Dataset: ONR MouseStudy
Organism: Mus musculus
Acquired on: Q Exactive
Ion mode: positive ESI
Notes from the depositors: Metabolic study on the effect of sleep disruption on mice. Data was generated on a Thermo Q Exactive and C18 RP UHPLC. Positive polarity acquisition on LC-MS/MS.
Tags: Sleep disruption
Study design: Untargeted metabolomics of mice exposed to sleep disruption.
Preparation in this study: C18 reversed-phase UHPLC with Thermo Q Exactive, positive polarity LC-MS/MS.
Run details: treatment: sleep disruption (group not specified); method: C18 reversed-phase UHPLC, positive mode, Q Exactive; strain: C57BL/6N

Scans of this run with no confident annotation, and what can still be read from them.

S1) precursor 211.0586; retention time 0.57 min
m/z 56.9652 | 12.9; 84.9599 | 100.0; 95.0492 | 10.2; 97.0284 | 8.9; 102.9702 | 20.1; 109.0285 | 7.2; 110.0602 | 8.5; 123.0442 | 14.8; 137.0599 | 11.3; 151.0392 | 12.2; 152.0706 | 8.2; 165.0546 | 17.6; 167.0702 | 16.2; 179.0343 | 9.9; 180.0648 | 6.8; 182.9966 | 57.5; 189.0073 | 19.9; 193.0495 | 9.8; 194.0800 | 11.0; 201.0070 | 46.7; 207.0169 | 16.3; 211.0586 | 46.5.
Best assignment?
Tentative composition C10H11O5+. This spectrum alone may not be enough to confirm it. Some main peaks are unassigned, so the spectrum may be mixed.

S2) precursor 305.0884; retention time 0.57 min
m/z 57.0340 | 7.3 [C3H5O+]; 69.0339 | 2.6; 71.0494 | 71.7 [C4H7O+]; 73.0287 | 3.4; 75.0444 | 3.8; 83.0492 | 3.6; 85.0285 | 100.0 [C4H5O2+]; 97.0286 | 2.4; 99.0442 | 2.5; 109.0284 | 3.6; 111.0441 | 6.6 [C6H7O2+ (loss of C6H10O7)]; 127.0390 | 10.8 [C6H7O3+ (loss of C6H10O6)]; 129.0546 | 28.3 [C6H9O3+ (loss of C6H8O6)]; 137.0599 | 6.3 [C8H9O2+ (loss of C4H8O7)]; 139.0389 | 2.8; 141.0183 | 61.5 [C6H5O4+ (loss of C6H12O5)]; 142.0222 | 2.7; 143.0339 | 3.1; 159.0289 | 58.5 [C6H7O5+ (loss of C6H10O4)]; 160.0314 | 2.1; 179.0706 | 2.5; 192.0386 | 2.4.
Annotation?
Likely formula C12H16O9 ([M+H]+, ion C12H17O9+).

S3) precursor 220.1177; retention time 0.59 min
m/z 72.0446 | 8.8 [C3H6NO+ (loss of C6H12O4)]; 85.0286 | 13.6 [C4H5O2+ (loss of C5H13NO3)]; 85.0648 | 9.9 [C5H9O+ (loss of C4H9NO4)]; 90.0550 | 100.0 [C3H8NO2+ (loss of C6H10O3)]; 90.9767 | 32.5; 95.0493 | 8.7 [C6H7O+ (loss of C3H11NO4)]; 98.0237 | 8.6 [C4H4NO2+ (loss of C5H14O3)]; 99.0441 | 10.6 [C5H7O2+ (loss of C4H11NO3)]; 116.0342 | 16.5 [C4H6NO3+ from *C(=O)NCCC(=O)O]; 124.0752 | 12.5 [C7H10NO+ (loss of C2H8O4)]; 125.0598 | 10.6 [C7H9O2+ (loss of C2H9NO3)]; 137.0595 | 10.5 [C8H9O2+ (loss of CH9NO3)]; 139.0753 | 23.1 [C8H11O2+ (loss of CH7NO3)]; 141.0546 | 10.7 [C7H9O3+ (loss of C2H9NO2)]; 144.1018 | 21.4 [C7H14NO2+ (loss of C2H4O3)]; 167.0704 | 13.7 [C9H11O3+ (loss of 2 H2O + NH3)]; 184.0968 | 24.2 [C9H14NO3+ (loss of 2 H2O)]; 185.0815 | 19.2 [C9H13O4+ (loss of H2O + NH3)]; 188.0101 | 9.4; 202.1071 | 33.7 [C9H16NO4+ (loss of H2O)]; 203.0344 | 26.9; 220.1181 | 40.0 [C9H18NO5+ (precursor)].
Best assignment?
Likely pantothenic acid, CC(C)(CO)C(O)C(=O)NCCC(=O)O (C9H17NO5, [M+H]+).
Candidates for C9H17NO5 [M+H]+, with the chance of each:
- pantothenic acid, CC(C)(CO)C(O)C(=O)NCCC(=O)O, p=0.78
- CC(C)(CO)C(O)C(=O)OCCC(N)=O, p=0.04
- something else, p=0.18

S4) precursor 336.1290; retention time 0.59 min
m/z 67.0543 | 4.9 [C5H7+]; 69.0338 | 8.0 [C4H5O+]; 85.0284 | 8.4 [C4H5O2+]; 95.0491 | 60.6 [C6H7O+]; 97.0285 | 41.5 [C5H5O2+]; 107.0490 | 43.9 [C7H7O+]; 113.0593 | 6.0 [C6H9O2+]; 123.0441 | 48.9 [C7H7O2+]; 137.0594 | 8.8 [C8H9O2+ (loss of C5H13NO7)]; 141.0546 | 100.0 [C7H9O3+ (loss of C6H13NO6)]; 151.0385 | 6.0 [C8H7O3+ (loss of C5H15NO6)]; 158.1804 | 4.7; 159.0653 | 18.3 [C7H11O4+ (loss of C6H11NO5)]; 167.0704 | 25.8 [C9H11O3+ (loss of C4H11NO6)]; 177.0541 | 22.1 [C10H9O3+ (loss of C3H13NO6)]; 201.0078 | 5.2; 201.9118 | 4.7; 209.0807 | 25.1 [C11H13O4+ (loss of C2H9NO5)]; 227.0910 | 7.5 [C11H15O5+ (loss of C2H7NO4)]; 229.0022 | 5.3; 301.1234 | 5.2; 305.0626 | 6.2.
Which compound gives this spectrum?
Likely formula C13H18O9 ([M+NH4]+, ion C13H22NO9+).

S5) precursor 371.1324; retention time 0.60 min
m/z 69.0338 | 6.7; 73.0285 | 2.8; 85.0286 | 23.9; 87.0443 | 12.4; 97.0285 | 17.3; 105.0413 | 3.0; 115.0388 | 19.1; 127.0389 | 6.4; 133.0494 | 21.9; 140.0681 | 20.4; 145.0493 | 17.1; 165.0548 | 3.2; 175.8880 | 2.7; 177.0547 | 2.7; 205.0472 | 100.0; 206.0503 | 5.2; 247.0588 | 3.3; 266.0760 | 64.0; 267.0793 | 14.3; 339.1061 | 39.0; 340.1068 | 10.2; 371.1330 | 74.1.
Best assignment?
Mass differences fit CH4O to 339.1061. Small ions: 115.0388 C5H7O3+, 87.0443 C4H7O2+, 85.0286 C4H5O2+.

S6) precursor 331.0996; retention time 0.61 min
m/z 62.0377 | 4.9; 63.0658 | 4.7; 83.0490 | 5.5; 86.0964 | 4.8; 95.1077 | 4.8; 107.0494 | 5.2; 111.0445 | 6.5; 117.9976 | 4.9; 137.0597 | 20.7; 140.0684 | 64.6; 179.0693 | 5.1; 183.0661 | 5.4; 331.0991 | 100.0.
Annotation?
Small ions: 111.0445 C6H7O2+, 86.0964 C5H12N+.

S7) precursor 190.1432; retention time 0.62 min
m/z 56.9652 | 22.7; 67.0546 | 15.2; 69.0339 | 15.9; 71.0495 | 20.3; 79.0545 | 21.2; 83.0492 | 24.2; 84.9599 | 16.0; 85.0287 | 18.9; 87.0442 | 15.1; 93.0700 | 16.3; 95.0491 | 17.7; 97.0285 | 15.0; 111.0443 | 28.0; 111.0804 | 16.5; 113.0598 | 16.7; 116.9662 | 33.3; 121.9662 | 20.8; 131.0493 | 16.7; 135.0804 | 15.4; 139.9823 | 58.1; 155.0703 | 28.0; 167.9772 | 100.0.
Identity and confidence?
Tentative composition C9H20NO3+. Some main peaks are unassigned, so the spectrum may be mixed.

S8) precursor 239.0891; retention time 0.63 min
m/z 56.9653 | 4.3; 71.0495 | 5.4 [C4H7O+ (loss of C6H9NaO4)]; 73.0288 | 13.6 [C3H5O2+ (loss of C7H11NaO3)]; 85.0286 | 5.0 [C4H5O2+ (loss of C6H11NaO3)]; 87.0439 | 2.7 [C4H7O2+ (loss of C6H9NaO3)]; 89.0599 | 7.0 [C4H9O2+ (loss of C6H7NaO3)]; 97.0285 | 4.9 [C5H5O2+ (loss of C5H11NaO3)]; 125.0225 | 2.1 [C6H5O3+ (loss of C4H11NaO2)]; 133.0858 | 4.5 [C6H13O3+ (loss of C4H3NaO2)]; 151.0391 | 17.9 [C8H7O3+ (loss of C2H9NaO2)]; 175.0750 | 2.4; 178.0856 | 2.2; 179.0338 | 7.3; 179.0703 | 33.3 [C10H11O3+ (loss of H5NaO2)]; 180.0745 | 4.6; 193.0490 | 2.8; 195.1227 | 6.6; 197.0441 | 2.4; 221.0439 | 6.5; 221.0794 | 4.5 [C10H14NaO4+ (loss of H2O)]; 222.0764 | 4.9; 239.0891 | 100.0 [C10H16NaO5+ (precursor)].
Identity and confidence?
Tentative composition C10H16NaO5+. This scan alone may not settle the call.

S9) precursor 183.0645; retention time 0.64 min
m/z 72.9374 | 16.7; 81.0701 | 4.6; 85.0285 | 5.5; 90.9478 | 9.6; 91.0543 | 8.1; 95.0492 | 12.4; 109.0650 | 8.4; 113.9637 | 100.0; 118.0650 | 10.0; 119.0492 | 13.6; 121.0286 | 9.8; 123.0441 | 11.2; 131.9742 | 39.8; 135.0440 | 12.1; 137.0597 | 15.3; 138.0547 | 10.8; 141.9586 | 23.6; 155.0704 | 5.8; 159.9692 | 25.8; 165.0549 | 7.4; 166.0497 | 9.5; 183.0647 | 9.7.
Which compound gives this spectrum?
Likely formula C9H10O4 ([M+H]+, ion C9H11O4+). Some main peaks are unassigned, so the spectrum may be mixed.

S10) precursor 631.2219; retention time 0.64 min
m/z 52.9657 | 2.9; 139.1308 | 3.5; 187.7786 | 3.5; 192.0393 | 5.4; 193.0464 | 4.9 [C8H10NaO4+]; 299.1100 | 81.2 [C12H20NaO7+]; 300.1118 | 7.1; 355.0588 | 3.4; 355.1001 | 100.0; 355.1411 | 3.3; 356.1037 | 16.0; 413.4946 | 3.6.
What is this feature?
Likely formula C26H40O16 ([M+Na]+, ion C26H40NaO16+).

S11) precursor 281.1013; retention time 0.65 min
m/z 71.0129 | 5.3 [C3H3O2+]; 85.0285 | 13.8 [C4H5O2+ (loss of C10H12O4)]; 98.0603 | 4.8; 99.0440 | 12.9 [C5H7O2+ (loss of C9H10O4)]; 107.0489 | 4.8 [C7H7O+ (loss of C7H10O5)]; 109.0284 | 5.9 [C6H5O2+ (loss of C8H12O4)]; 111.0439 | 6.2 [C6H7O2+ (loss of C8H10O4)]; 116.0704 | 5.4; 122.0715 | 6.1 [C8H10O+•]; 123.0792 | 25.9; 127.0390 | 17.2 [C6H7O3+ (loss of C8H10O3)]; 131.0332 | 7.6 [C5H7O4+ (loss of C9H10O2)]; 151.0752 | 5.0 [C9H11O2+ (loss of C5H6O4)]; 155.0339 | 12.9 [C7H7O4+ (loss of C7H10O2)]; 165.0549 | 4.9 [C9H9O3+ (loss of C5H8O3)]; 227.0921 | 5.6 [C11H15O5+ (loss of C3H2O)]; 241.0387 | 5.1; 245.1013 | 4.9; 248.0533 | 4.7; 259.0492 | 6.9; 263.0533 | 5.0; 281.1011 | 100.0 [C14H17O6+ (precursor)].
Identity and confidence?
Tentative composition C14H17O6+.

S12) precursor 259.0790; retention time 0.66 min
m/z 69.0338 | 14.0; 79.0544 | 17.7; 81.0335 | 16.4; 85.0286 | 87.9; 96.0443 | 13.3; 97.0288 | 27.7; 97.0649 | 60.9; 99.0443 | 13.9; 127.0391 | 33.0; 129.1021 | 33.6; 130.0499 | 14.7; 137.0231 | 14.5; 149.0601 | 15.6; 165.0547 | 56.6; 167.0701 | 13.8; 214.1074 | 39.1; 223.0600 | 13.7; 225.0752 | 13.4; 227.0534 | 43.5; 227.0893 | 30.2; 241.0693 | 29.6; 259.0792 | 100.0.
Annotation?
Mass differences fit H2O to 241.0693, CH4O to 227.0534. Small ions: 130.0499 C5H8NO3+, 97.0288 C5H5O2+, 85.0286 C4H5O2+, 79.0544 C6H7+, 69.0338 C4H5O+.

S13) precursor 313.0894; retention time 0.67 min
m/z 57.0704 | 4.5 [C4H9+]; 69.0338 | 4.2 [C4H5O+]; 81.0702 | 4.6 [C6H9+]; 84.9600 | 4.7; 85.0285 | 3.8 [C4H5O2+]; 97.0284 | 5.4 [C5H5O2+]; 99.0804 | 7.2 [C6H11O+]; 107.0490 | 4.1 [C7H7O+]; 151.0392 | 13.3 [C8H7O3+ (loss of C4H11NaO5)]; 180.0883 | 5.9; 205.0479 | 3.1 [C9H10NaO4+ (loss of C3H8O4)]; 268.0964 | 18.1; 281.0635 | 3.1 [C11H14NaO7+ (loss of CH4O)]; 295.0772 | 11.6 [C12H16NaO7+ (loss of H2O)]; 313.0888 | 100.0 [C12H18NaO8+ (precursor)].
Best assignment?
Tentative composition C12H18NaO8+. This scan alone may not settle the call.

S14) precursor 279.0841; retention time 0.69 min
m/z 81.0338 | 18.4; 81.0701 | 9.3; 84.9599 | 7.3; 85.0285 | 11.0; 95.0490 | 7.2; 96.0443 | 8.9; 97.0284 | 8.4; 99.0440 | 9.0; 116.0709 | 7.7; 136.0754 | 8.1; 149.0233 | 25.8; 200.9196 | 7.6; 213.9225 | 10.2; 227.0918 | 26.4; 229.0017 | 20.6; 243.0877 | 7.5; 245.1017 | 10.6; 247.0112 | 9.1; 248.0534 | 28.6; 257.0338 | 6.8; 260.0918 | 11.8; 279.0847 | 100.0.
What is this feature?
Small ions: 116.0709 C5H10NO2+, 85.0285 C4H5O2+, 81.0701 C6H9+.

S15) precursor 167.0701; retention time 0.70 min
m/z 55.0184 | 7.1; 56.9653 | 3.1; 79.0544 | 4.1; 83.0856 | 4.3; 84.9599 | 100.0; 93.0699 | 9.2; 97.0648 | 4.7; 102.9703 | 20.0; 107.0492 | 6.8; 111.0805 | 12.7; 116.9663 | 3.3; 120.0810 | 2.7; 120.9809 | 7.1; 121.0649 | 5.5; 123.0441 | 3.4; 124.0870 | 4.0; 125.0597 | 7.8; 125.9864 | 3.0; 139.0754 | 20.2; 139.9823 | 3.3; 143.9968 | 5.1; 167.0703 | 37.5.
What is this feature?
The ion is C9H11O3+. Some main peaks are unassigned, so the spectrum may be mixed.
